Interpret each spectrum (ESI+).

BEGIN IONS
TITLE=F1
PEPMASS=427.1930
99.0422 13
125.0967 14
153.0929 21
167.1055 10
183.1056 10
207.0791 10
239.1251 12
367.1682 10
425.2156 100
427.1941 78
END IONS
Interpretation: Tentative composition C19H32NaO9+. Another ion of the same compound would help confirm this. Retention 3.8 min.

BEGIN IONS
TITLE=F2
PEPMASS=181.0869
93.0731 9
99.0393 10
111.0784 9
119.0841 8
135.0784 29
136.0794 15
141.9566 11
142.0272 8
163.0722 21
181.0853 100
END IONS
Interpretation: Unknown. Retention 1.8 min.

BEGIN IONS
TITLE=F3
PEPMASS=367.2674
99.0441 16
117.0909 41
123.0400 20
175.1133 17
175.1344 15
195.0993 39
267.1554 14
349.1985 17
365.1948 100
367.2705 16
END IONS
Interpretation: Small ions: 117.0909 C6H13O2+, 99.0441 C5H7O2+. Retention 3.6 min.

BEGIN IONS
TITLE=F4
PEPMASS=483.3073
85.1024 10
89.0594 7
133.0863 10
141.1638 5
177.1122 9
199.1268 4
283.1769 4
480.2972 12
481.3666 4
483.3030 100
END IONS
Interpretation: Small ions: 141.1638 C10H21+, 133.0863 C6H13O3+, 89.0594 C4H9O2+. Commonly read as 133.0863 (polyethylene glycol unit), 89.0594 (polyethylene glycol unit), though other structures fit. Retention 6.0 min.

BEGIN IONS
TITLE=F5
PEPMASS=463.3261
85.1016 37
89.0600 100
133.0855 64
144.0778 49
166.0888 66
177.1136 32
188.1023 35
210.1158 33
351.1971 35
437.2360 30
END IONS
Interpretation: Small ions: 133.0855 C6H13O3+, 89.0600 C4H9O2+, 85.1016 C6H13+. Commonly read as 133.0855 (polyethylene glycol unit), 89.0600 (polyethylene glycol unit), though other structures fit. Retention 7.6 min.

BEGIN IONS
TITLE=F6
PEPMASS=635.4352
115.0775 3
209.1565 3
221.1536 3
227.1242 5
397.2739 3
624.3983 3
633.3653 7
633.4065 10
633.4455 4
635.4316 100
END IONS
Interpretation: Tentative composition C31H64NaO11+. Another ion of the same compound would help confirm this. Retention 6.0 min.

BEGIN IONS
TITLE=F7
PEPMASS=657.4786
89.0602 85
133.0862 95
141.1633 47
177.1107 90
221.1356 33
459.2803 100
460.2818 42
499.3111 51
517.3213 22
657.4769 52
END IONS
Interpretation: Likely formula C33H68O12 ([M+H]+, ion C33H69O12+). Likely class: Organooxygen compounds. Retention 6.0 min.
Fragment ions: 89.0602 = C4H9O2+; 133.0862 = C6H13O3+; 141.1633 = C10H21+; 459.2803 = C20H43O11+ loss of C13H26O; 499.3111 = C23H47O11+ loss of C10H22O; 517.3213 = C23H49O12+ loss of C10H20; 657.4769 = precursor

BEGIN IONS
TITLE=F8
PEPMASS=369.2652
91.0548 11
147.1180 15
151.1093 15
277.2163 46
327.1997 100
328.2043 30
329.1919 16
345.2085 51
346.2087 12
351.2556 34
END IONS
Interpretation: Losses from the precursor: H2O to 351.2556. Retention 5.6 min.

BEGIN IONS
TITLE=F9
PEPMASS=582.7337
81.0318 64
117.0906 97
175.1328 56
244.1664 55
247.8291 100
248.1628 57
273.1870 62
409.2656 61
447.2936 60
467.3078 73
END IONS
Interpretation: Small ions: 117.0906 C6H13O2+. Retention 8.9 min.

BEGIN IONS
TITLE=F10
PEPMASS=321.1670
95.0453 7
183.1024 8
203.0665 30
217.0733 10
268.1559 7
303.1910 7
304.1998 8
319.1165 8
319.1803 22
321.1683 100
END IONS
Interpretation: No confident match or formula. Retention 3.6 min.

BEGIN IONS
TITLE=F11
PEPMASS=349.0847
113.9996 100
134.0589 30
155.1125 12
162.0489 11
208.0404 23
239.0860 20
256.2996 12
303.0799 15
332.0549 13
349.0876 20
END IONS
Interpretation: Losses from the precursor: CH2O2 to 303.0799. Retention 0.6 min.

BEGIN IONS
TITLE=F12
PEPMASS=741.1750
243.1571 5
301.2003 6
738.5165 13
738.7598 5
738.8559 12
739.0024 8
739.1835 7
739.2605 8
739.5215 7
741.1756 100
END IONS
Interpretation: Not annotated. Retention 10.3 min.

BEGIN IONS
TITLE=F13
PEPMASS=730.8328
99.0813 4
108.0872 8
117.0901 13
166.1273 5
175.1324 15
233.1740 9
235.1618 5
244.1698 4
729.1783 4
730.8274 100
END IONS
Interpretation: No confident match or formula. Retention 9.5 min.

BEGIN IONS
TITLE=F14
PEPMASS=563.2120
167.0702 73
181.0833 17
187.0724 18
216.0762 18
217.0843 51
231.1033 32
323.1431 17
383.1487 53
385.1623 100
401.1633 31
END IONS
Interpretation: Losses from the precursor: C6H12O6 to 383.1487. Small ions: 167.0702 C9H11O3+. Retention 2.0 min.

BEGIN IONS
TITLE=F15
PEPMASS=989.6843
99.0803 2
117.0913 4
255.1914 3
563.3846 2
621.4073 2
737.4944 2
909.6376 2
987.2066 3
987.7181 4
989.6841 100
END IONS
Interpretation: Small ions: 117.0913 C6H13O2+, 99.0803 C6H11O+. Retention 9.6 min.

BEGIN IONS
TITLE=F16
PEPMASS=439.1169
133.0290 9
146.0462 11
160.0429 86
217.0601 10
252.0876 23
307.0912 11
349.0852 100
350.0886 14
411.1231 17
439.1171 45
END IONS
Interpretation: Tentative composition C19H23N2O8S+. Another ion of the same compound would help confirm this. Retention 2.3 min.
Fragment ions: 133.0290 = C8H5O2+; 160.0429 = C6H10NO2S+; 217.0601 = C11H9N2O3+; 252.0876 = C12H14NO5+ loss of C7H9NO3S; 349.0852 = C16H17N2O5S+ loss of C3H6O3; 411.1231 = C18H23N2O7S+ loss of CO; 439.1171 = precursor

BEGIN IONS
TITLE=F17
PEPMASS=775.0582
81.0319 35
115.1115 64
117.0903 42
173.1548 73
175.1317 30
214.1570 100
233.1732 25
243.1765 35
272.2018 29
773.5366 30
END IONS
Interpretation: Small ions: 115.1115 C7H15O+. Retention 9.5 min.

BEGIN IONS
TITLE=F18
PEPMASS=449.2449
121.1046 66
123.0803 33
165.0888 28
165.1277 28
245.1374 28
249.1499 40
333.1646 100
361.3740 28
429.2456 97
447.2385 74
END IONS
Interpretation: Small ions: 165.1277 C11H17O+, 123.0803 C8H11O+. Retention 4.1 min.

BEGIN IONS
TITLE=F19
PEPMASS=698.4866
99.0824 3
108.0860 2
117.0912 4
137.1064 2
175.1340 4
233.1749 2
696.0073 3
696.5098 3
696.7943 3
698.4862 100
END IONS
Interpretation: Small ions: 117.0912 C6H13O2+. Retention 8.9 min.

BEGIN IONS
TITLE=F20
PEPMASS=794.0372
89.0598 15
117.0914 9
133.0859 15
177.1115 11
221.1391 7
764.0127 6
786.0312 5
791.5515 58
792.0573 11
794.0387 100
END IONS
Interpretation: Small ions: 133.0859 C6H13O3+, 117.0914 C6H13O2+, 89.0598 C4H9O2+. Commonly read as 133.0859 (polyethylene glycol unit), 89.0598 (polyethylene glycol unit), though other structures fit. Retention 7.9 min.

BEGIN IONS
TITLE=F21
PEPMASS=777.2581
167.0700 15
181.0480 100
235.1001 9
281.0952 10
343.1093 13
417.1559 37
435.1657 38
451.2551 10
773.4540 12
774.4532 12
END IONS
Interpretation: Tentative composition C37H45O18+. This scan alone may not settle the call. Retention 3.3 min.

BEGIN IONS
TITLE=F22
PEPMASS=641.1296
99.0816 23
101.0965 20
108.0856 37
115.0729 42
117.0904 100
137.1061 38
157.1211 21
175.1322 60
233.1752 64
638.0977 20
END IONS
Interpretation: Small ions: 101.0965 C6H13O+. Retention 9.3 min.

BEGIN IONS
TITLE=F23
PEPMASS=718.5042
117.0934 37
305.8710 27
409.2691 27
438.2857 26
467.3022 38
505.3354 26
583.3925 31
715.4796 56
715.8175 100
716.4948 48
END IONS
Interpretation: No confident match or formula. Retention 10.2 min.

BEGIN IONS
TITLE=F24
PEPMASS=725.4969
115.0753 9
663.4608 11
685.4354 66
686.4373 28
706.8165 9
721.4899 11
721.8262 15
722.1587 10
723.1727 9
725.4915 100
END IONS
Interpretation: Small ions: 115.0753 C6H11O2+. Retention 10.1 min.

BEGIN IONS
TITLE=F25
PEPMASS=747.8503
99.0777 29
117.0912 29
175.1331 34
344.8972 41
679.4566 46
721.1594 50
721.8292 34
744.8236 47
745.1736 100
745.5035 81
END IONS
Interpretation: Small ions: 117.0912 C6H13O2+. Retention 10.0 min.

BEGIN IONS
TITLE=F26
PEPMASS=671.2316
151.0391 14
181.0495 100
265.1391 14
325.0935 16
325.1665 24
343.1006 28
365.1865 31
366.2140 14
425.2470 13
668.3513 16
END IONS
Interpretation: Tentative composition C34H39O14+. This scan alone may not settle the call. Retention 3.3 min.

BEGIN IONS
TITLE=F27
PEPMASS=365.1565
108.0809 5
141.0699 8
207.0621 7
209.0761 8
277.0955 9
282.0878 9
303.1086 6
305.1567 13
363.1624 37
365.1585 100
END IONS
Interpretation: Small ions: 141.0699 C11H9+, 108.0809 C7H10N+. Retention 2.1 min.

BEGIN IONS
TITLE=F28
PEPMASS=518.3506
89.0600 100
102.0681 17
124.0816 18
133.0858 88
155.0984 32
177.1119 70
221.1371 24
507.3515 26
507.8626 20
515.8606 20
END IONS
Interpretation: Small ions: 133.0858 C6H13O3+, 89.0600 C4H9O2+. Commonly read as 133.0858 (polyethylene glycol unit), 89.0600 (polyethylene glycol unit), though other structures fit. Retention 7.5 min.

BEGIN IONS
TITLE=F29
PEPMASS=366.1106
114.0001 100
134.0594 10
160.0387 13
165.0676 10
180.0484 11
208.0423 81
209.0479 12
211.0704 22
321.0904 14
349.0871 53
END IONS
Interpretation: [M+H]+ of C16H19N3O5S; probably Amoxicillin, CC1(C)SC2C(NC(=O)C(N)c3ccc(O)cc3)C(=O)N2C1C(=O)O or a near isomer. Likely class: Peptidomimetics. Retention 0.6 min.
Possible structures for C16H19N3O5S [M+H]+ (probability): Amoxicillin, CC1(C)SC2C(NC(=O)C(N)c3ccc(O)cc3)C(=O)N2C1C(=O)O 80%; not listed 20%
Fragment ions: 114.0001 = C4H4NOS+; 134.0594 = C8H8NO+; 160.0387 = C9H6NO2+; 180.0484 = C9H10NOS+ loss of C7H10N2O4; 208.0423 = C10H10NO2S+ loss of C6H10N2O3; 211.0704 = C9H11N2O4+ loss of C7H9NOS; 321.0904 = C15H17N2O4S+ loss of CH3NO

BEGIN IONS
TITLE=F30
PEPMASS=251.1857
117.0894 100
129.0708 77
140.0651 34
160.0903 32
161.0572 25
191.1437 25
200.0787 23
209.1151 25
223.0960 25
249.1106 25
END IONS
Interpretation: No annotation. Retention 2.7 min.
